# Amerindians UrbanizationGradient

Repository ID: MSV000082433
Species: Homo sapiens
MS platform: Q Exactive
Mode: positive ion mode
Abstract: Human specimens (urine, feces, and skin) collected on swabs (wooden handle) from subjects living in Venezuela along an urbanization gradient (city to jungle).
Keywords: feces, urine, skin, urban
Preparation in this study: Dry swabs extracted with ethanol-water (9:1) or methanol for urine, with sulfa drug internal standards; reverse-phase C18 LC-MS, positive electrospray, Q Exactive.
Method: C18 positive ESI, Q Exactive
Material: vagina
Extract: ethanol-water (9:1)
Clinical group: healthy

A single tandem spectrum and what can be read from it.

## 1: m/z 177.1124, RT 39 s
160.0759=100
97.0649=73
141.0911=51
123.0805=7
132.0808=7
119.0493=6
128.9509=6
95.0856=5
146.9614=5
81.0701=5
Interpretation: Neutral losses: 2 H2O to 141.0911. Likely formula C8H16O4 ([M+H]+, ion C8H17O4+). A better scan would help confirm this.
Structure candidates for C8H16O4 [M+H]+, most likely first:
- CC(O)C1(O)CCC(O)OC1C (in silico) 16%
- 2,3-Dihydropyrenophorolic acid, CC(O)CCC(O)CCC(=O)O 3%
- something else 81%
